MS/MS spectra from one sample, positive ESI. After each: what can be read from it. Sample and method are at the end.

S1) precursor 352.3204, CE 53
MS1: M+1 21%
67.0544 , 198 <C5H7+>; 72.0809 , 847 <C4H10N+>; 81.0701 , 124 <C6H9+>; 90.0913 , 198 <C4H12NO+>; 91.9993 , 89; 92.0042 , 153; 294.9330 , 77; 298.2456 , 89; 320.9323 , 91; 352.3204 , 999 <C22H42NO2+ precursor>
C22H42NO2+; most likely C22H41NO2 as [M+H]+. No structure assigned. Likely class: Fatty Acyls. This scan alone may not settle the call. Eluted at 153 s.
Ranked candidates for C22H41NO2 [M+H]+: 2-(dimethylamino)ethyl (9Z,12Z)-octadeca-9,12-dienoate, CCCCCC=CCC=CCCCCCCCC(=O)OCCN(C)C 0.44; CCCCCC=CCC=CCCCCCCCC(=O)OC(C)N(C)C (in silico) 0.03; other 0.53

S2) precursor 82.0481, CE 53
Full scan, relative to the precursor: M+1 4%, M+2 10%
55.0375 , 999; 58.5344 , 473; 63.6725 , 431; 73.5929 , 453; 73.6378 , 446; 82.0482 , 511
Ion formula C4H5N2+; adduct and structure open. The selected precursor is its M+1 isotope peak. Eluted at 155 s.

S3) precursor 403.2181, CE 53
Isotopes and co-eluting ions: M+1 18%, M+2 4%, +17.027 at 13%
55.0546 , 261 <C4H7+>; 57.0575 , 55; 72.0809 , 999 <C4H10N+>; 84.0807 , 47 <C5H10N+>; 86.0602 , 67 <C4H8NO+>; 114.0552 , 73 <C5H8NO2+>; 185.0921 , 51 <C8H13N2O3+>; 256.1651 , 98 <C12H22N3O3+>; 284.1604 , 469 <C13H22N3O4+>; 385.2073 , 56
C17H31N4O7+; most likely C17H30N4O7 as [M+H]+. No structure assigned. Likely class: Carboxylic acids and derivatives. Eluted at 155 s.

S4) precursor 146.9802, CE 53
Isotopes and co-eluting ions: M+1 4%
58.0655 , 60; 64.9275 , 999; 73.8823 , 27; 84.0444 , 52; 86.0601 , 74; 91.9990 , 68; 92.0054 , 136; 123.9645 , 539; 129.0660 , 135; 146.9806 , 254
Likely inorganic or metal-containing ion. Eluted at 156 s.

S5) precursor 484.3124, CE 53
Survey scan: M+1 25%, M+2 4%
70.0653 , 223 <C4H8N+>; 84.0809 , 999 <C5H10N+>; 86.0965 , 103 <C5H12N+>; 92.0058 , 25; 141.1024 , 504 <C7H13N2O+>; 169.0969 , 229 <C8H13N2O2+>; 183.1495 , 87 <C10H19N2O+>; 395.2658 , 41 <C20H35N4O4+ (loss of C3H7NO2)>; 443.8518 , 25; 484.3129 , 534 <C23H42N5O6+ precursor>
Best ion formula, uncertain: C23H42N5O6+. This spectrum alone may not be enough to confirm it. Eluted at 156 s.

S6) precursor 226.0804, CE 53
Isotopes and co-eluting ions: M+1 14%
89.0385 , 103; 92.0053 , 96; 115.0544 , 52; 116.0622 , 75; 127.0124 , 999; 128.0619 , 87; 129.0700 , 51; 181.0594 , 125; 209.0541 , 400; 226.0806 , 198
Ion formula C12H15ClNO+; adduct and structure open. The selected precursor is its M+2 isotope peak. Eluted at 159 s.

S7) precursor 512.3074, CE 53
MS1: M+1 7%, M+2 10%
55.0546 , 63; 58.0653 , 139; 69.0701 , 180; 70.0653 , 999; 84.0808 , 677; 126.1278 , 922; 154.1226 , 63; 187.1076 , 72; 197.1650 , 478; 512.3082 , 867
By mass alone: 154.1226 C9H16NO+, 126.1278 C8H16N+, 84.0808 C5H10N+, 70.0653 C4H8N+, 69.0701 C5H9+, 58.0653 C3H8N+, 55.0546 C4H7+. Commonly read as 84.0808 (lysine or pipecolate immonium), 70.0653 (proline immonium), though other structures fit. Eluted at 159 s.

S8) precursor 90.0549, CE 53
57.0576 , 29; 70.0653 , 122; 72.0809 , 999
Ion formula C3H8NO2+; adduct and structure open. Some main peaks are unassigned, so the spectrum may be mixed. The spectrum may be mixed. Eluted at 159 s.

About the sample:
MS platform: Thermo Q Exactive Orbitrap
Run type: pooled QC
Run details: treatment group: Quality Control; sample source: Quality Control; material: Duodenum; chromatography: HILIC; Merck SeQuant ZIC-HILIC (150 x 2.1 mm, 5 µm)
Study: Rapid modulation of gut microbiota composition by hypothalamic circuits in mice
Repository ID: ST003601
